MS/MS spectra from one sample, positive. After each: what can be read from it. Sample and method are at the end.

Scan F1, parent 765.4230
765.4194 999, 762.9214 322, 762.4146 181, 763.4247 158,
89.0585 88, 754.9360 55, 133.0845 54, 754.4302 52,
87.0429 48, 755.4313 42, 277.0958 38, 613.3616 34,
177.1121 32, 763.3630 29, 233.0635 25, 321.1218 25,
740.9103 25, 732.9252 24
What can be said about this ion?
Fragments with one fitting formula: 89.0585 C4H9O2+, 87.0429 C4H7O2+. No formula scored well. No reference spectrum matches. Retention 206 s.

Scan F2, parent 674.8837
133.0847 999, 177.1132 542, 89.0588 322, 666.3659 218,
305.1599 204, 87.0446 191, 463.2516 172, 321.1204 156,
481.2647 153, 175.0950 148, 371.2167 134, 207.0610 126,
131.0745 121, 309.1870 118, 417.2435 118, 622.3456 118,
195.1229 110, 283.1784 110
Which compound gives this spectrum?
Fragments with one fitting formula: 89.0588 C4H9O2+, 87.0446 C4H7O2+. No formula scored well. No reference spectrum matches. Retention 201 s.

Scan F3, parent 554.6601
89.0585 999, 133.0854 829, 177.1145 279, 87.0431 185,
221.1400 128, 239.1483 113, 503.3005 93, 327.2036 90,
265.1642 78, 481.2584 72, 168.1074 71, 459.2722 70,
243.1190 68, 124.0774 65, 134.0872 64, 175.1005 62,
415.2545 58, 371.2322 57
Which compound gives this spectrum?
Fragments with one fitting formula: 89.0585 C4H9O2+, 87.0431 C4H7O2+. No formula scored well. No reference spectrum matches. Retention 213 s.

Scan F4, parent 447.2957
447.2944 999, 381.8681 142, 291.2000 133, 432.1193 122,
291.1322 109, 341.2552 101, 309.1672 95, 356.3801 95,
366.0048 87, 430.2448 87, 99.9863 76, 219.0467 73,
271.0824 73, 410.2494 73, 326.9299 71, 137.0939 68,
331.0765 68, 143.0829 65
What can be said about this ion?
Ion formula probably C21H44NaO8+. Another ion of the same compound would help confirm this. Retention 233 s.

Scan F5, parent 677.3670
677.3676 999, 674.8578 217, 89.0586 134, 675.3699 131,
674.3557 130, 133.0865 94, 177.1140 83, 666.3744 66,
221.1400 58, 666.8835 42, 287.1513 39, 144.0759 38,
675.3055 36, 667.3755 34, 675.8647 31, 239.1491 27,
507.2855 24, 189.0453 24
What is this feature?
Fragments with one fitting formula: 144.0759 C5H10N3O2+, 89.0586 C4H9O2+. No formula scored well. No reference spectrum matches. Retention 201 s.

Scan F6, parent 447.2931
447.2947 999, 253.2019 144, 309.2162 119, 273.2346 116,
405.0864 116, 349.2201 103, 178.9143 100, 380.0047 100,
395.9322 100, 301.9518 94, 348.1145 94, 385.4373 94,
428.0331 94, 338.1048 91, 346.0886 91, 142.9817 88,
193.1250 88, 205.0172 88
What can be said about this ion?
Ion formula probably C21H44NaO8+. Another ion of the same compound would help confirm this. Retention 234 s.

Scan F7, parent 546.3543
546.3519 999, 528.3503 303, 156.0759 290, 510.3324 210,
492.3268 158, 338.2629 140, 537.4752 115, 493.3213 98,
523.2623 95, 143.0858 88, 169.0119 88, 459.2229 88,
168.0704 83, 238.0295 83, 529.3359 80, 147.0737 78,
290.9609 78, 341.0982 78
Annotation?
Ion formula probably C30H48N3O6+. Retention 221 s.

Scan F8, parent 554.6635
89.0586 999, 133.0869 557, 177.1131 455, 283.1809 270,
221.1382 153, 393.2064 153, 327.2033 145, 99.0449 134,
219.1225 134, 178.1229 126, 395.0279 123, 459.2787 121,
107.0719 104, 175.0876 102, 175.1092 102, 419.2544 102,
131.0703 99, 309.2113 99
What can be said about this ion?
Fragments with one fitting formula: 99.0449 C5H7O2+, 89.0586 C4H9O2+. No formula scored well. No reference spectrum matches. Retention 214 s.

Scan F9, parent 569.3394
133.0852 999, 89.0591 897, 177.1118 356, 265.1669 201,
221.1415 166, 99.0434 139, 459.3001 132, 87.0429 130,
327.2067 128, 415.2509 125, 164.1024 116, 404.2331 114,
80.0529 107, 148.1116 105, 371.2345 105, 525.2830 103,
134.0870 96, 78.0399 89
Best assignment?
Fragments with one fitting formula: 89.0591 C4H9O2+, 87.0429 C4H7O2+. No formula scored well. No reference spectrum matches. Retention 215 s.

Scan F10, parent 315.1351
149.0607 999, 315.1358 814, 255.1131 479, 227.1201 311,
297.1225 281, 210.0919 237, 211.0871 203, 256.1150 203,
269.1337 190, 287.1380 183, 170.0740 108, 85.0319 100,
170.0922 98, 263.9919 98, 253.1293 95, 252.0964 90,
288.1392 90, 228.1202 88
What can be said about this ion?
C17H19N2O4+; most likely C17H18N2O4 as [M+H]+. No structure assigned. Estimated probability 0.80. Retention 230 s.
Annotated peaks: 315.1358 precursor | 297.1225 C17H17N2O3+ | 287.1380 C16H19N2O3+ | 255.1131 C15H15N2O2+ | 211.0871 C13H11N2O+ | 210.0919 C14H12NO+ | 149.0607 C9H9O2+

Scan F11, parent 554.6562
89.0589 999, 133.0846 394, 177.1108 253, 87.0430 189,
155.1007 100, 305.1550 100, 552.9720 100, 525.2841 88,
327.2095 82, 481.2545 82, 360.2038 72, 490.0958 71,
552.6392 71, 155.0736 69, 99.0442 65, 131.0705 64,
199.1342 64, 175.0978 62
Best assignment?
Fragments with one fitting formula: 89.0589 C4H9O2+, 87.0430 C4H7O2+. No formula scored well. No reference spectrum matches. Retention 213 s.

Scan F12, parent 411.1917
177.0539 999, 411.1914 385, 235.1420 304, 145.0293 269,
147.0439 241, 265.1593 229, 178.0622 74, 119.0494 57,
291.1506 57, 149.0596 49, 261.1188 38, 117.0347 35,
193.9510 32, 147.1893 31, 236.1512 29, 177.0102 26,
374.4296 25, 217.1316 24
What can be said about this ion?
[M+H]+ of C23H26N2O5, probably COc1cc(C=CC(=O)NCCCCNC(=O)C=Cc2ccc(O)cc2)ccc1O. Class: Cinnamic acids and derivatives. Estimated probability 0.71. Retention 205 s.
Annotated peaks: 411.1914 precursor | 291.1506 C19H19N2O+ | 265.1593 C19H21O+ | 177.0539 C10H9O3+ feruloyl acylium | 149.0596 C9H9O2+ | 147.0439 C9H7O2+ coumaroyl acylium | 145.0293 C9H5O2+ | 119.0494 C8H7O+ (piece *C=Cc1ccc(O)cc1)
Possible structures for C23H26N2O5 [M+H]+ (probability): COc1cc(C=CC(=O)NCCCCNC(=O)C=Cc2ccc(O)cc2)ccc1O 0.71 | Coumaroyl feruloylputrescine, COc1cc(C=CC(=O)N(CCCCN)C(=O)C=Cc2ccc(O)cc2)ccc1O 0.04 | none of these 0.25

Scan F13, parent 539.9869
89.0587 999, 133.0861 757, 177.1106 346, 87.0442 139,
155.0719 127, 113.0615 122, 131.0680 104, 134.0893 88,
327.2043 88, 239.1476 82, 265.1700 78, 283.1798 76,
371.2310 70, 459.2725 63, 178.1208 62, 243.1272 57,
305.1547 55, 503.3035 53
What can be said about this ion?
Fragments with one fitting formula: 89.0587 C4H9O2+, 87.0442 C4H7O2+. No formula scored well. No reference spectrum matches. Retention 211 s.

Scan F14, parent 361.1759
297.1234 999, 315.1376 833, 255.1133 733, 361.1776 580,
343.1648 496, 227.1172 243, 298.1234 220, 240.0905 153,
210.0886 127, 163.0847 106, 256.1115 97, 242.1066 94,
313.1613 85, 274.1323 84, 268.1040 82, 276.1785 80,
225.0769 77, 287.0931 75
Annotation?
Ion formula probably C19H25N2O5+. Estimated probability 0.56. Retention 221 s.
Annotated peaks: 361.1776 precursor | 343.1648 C19H23N2O4+ | 297.1234 C17H17N2O3+ | 287.0931 C16H15O5+ | 255.1133 C15H15N2O2+ | 227.1172 C14H15N2O+ | 225.0769 C11H13O5+
Possible structures for C19H24N2O5 [M+H]+ (probability): CCOC(=O)C(=NO)C1=NC2(CCCC2)Cc2cc(OC)c(OC)cc21 0.39 | CCOC(=O)c1cnc2c(OC)cccc2c1NCCCCCC(=O)O 0.03 | none of these 0.58

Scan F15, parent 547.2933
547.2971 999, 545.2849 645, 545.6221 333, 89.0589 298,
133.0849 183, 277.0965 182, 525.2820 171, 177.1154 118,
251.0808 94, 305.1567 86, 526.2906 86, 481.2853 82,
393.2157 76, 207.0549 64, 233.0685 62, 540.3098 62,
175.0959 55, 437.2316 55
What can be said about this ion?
Fragments with one fitting formula: 89.0589 C4H9O2+. No formula scored well. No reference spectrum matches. Retention 211 s.

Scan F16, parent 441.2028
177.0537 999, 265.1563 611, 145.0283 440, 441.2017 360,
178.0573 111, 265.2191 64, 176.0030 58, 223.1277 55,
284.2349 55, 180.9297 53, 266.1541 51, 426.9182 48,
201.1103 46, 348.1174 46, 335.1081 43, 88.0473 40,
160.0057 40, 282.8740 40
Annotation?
[M+H]+ of C24H28N2O6; probably Diferuloyl putrescine, COc1cc(C=CC(=O)NCCCCNC(=O)C=Cc2ccc(O)c(OC)c2)ccc1O or a near isomer. Class: Cinnamic acids and derivatives. Estimated probability 0.74. Retention 203 s.
Annotated peaks: 441.2017 precursor | 266.1541 C18H20NO+ | 265.1563 C14H21N2O3+ | 223.1277 C8H19N2O5+ | 177.0537 C10H9O3+ | 145.0283 C9H5O2+
Possible structures for C24H28N2O6 [M+H]+ (probability): Diferuloyl putrescine, COc1cc(C=CC(=O)NCCCCNC(=O)C=Cc2ccc(O)c(OC)c2)ccc1O 0.45 | COc1ccc(C=CC(=O)NCCCCNC(=O)C=Cc2ccc(OC)c(O)c2)cc1O 0.14 | COc1cc(C=CC(=O)NCCCCNC(=O)C=Cc2cccc(O)c2OC)ccc1O 0.04 | none of these 0.37

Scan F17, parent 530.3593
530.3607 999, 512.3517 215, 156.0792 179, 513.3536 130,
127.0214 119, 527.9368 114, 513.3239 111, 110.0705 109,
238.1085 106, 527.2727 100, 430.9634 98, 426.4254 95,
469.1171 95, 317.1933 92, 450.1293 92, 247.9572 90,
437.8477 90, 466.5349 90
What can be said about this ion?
Ion formula probably C30H48N3O5+. Retention 243 s.

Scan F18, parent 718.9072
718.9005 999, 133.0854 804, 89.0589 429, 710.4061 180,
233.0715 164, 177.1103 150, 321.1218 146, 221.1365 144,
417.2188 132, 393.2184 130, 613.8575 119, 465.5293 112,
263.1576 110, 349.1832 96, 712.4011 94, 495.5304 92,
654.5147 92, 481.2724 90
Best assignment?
Fragments with one fitting formula: 89.0589 C4H9O2+. No formula scored well. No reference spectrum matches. Retention 204 s.

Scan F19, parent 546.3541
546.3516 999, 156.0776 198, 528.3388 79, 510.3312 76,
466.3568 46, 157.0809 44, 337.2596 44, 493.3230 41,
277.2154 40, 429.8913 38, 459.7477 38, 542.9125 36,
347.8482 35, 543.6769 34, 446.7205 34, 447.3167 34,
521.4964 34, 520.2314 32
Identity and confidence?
Ion formula C30H48N3O6+; adduct and structure open. A better scan would help confirm this. Retention 224 s.

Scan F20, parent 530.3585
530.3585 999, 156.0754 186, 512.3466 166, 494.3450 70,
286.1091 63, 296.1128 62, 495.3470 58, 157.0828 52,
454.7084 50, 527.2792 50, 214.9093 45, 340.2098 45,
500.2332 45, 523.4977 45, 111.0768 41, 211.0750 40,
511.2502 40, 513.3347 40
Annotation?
Ion formula probably C30H48N3O5+. Retention 243 s.

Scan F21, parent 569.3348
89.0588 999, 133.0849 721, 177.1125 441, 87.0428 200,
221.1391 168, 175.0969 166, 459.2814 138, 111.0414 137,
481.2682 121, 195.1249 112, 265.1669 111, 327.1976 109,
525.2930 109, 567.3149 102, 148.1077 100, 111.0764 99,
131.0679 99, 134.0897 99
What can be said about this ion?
Fragments with one fitting formula: 148.1077 C5H14N3O2+, 89.0588 C4H9O2+, 87.0428 C4H7O2+. No formula scored well. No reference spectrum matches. Retention 214 s.

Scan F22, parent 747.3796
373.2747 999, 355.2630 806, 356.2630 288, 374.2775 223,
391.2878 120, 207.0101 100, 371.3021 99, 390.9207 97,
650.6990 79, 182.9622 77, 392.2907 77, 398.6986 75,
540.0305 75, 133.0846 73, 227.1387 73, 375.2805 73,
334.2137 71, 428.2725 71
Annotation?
C36H59O16+; most likely C36H58O16 as [M+H]+. No structure assigned. Class: Steroids and steroid derivatives. Estimated probability 0.74. Retention 232 s.
Annotated peaks: 373.2747 C24H37O3+ | 355.2630 C24H35O2+

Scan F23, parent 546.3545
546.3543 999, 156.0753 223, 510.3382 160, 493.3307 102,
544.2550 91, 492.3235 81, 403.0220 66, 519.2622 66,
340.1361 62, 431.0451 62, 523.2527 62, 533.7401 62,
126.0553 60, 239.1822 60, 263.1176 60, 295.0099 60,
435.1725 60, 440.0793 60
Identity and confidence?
Ion formula probably C30H48N3O6+. Retention 222 s.

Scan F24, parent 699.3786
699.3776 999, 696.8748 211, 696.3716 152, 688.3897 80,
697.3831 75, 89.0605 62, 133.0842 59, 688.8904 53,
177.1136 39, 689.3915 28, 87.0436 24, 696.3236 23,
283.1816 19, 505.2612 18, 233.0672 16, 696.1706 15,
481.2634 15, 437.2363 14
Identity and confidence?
Fragments with one fitting formula: 89.0605 C4H9O2+, 87.0436 C4H7O2+. No formula scored well. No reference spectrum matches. Retention 202 s.

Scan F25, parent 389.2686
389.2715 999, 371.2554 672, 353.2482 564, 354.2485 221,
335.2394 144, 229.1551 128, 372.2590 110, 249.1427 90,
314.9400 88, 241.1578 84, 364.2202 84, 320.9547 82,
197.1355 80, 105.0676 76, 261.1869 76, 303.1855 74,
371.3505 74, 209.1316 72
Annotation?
C24H37O4+; most likely C24H36O4 as [M+H]+. No structure assigned. Class: Steroids and steroid derivatives. Estimated probability 0.90. Retention 240 s.
Annotated peaks: 389.2715 precursor | 371.2554 C24H35O3+ | 353.2482 C24H33O2+ | 335.2394 C24H31O+ | 261.1869 C17H25O2+ | 241.1578 C17H21O+ | 209.1316 C16H17+
Possible structures for C24H36O4 [M+H]+ (probability): 3,12-Diketocholanic acid, CC(CCC(=O)O)C1CCC2C3CCC4CC(=O)CCC4(C)C3CC(=O)C12C 0.10 | 3beta-Hydroxy-11-oxo-5beta-chol-8-en-24-oic Acid, CC(CCC(=O)O)C1CCC2C3=C(C(=O)CC21C)C1(C)CCC(O)CC1CC3 0.08 | 3alpha-Hydroxy-15-oxo-5beta-chol-8-en-24-oic Acid, CC(CCC(=O)O)C1CC(=O)C2C3=C(CCC21C)C1(C)CCC(O)CC1CC3 0.06 | 3beta-Hydroxy-7-oxochol-5-en-24-oic Acid, CC(CCC(=O)O)C1CCC2C3C(=O)C=C4CC(O)CCC4(C)C3CCC12C 0.04 | none of these 0.72

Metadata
Sample origin: Homo sapiens
Acquired on: impact
Preparation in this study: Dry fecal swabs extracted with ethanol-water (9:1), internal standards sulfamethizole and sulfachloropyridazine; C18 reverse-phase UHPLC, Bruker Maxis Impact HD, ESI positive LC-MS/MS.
Sample: material: feces; clinical group: healthy; method: C18 reverse phase, ESI positive, Maxis Impact HD; time: day 12; extract: ethanol-water (9:1)
Data set: Malawi Legume Study
Keywords: Stool, metabolomics
Accession: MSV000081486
